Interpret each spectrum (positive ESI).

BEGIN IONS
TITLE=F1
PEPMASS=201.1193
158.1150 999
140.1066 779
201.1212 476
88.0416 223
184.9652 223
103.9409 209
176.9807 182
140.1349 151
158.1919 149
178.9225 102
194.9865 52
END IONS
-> Mass differences fit HNCO to 158.1150. No confident formula. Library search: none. RT = 130 s

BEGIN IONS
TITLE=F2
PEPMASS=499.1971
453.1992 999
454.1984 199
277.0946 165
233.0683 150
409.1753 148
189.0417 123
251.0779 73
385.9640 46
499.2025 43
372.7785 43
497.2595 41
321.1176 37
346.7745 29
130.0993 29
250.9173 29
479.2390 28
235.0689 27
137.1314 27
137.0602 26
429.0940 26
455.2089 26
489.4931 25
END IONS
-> Candidate ion formulas, none certain: C20H36O12P+ (score 0.08, explains 77%). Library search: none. RT = 156 s

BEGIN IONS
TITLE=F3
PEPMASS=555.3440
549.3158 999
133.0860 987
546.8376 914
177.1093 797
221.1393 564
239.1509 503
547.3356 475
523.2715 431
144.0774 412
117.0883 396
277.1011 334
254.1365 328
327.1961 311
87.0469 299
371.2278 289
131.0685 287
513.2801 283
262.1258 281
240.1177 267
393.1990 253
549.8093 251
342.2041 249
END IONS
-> No confident formula. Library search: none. RT = 212 s

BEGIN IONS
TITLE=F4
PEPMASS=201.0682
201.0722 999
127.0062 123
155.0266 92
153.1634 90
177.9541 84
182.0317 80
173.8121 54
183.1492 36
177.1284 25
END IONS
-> Mass differences fit C2H6O to 155.0266. No confident formula. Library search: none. RT = 260 s

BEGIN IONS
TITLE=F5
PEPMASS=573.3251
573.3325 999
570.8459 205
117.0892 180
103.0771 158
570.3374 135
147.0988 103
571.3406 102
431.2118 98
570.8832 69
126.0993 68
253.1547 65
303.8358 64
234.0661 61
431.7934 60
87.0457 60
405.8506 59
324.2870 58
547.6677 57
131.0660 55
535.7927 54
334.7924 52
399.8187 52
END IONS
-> Low-mass fragments fit 103.0771 C5H11O2+, 87.0457 C4H7O2+. No confident formula. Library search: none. RT = 261 s

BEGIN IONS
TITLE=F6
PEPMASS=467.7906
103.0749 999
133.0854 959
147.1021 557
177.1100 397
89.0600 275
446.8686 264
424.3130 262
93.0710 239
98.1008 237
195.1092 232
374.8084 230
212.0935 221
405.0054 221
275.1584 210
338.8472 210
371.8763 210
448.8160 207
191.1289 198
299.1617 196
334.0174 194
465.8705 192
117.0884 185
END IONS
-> Low-mass fragments fit 93.0710 C7H9+, 89.0600 C4H9O2+. Commonly read as 89.0600 (polyethylene glycol unit), though other structures fit. No confident formula. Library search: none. RT = 266 s

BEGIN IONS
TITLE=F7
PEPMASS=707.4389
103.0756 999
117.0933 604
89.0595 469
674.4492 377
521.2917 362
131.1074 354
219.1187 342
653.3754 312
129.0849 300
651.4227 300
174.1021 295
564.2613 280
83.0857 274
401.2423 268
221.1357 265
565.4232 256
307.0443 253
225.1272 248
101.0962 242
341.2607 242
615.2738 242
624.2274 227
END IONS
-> Low-mass fragments fit 89.0595 C4H9O2+, 83.0857 C6H11+. Commonly read as 89.0595 (polyethylene glycol unit), though other structures fit. No confident formula. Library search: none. RT = 314 s

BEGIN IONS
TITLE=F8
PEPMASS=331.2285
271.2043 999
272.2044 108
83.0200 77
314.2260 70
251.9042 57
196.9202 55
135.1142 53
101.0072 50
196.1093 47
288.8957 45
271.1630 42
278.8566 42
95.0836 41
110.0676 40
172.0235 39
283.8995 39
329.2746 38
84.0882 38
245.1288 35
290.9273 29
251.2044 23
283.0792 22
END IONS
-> Best ion formula, uncertain: C21H31O3+. RT = 342 s.
Structure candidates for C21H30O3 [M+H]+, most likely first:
Trestolone acetate, CC(=O)OC1CCC2C3C(C)CC4=CC(=O)CCC4C3CCC12C (0.21)
CC(=O)OC1CCC2(C)C(CCC3C4=CCC(=O)C4(C)CCC32)C1 (0.06)
Dehydroepiandrosterone acetate, CC(=O)OC1CCC2(C)C(=CCC3C4CCC(=O)C4(C)CCC32)C1 (0.05)
not listed (0.68)

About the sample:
Sample origin: Homo sapiens
Acquired on: maXis
This injection: extract: ethanol-water 1:1; material: facial skin swab; method: C18 reverse phase, ESI positive, maXis; clinical group: healthy
Data set: Shiseido skin samples
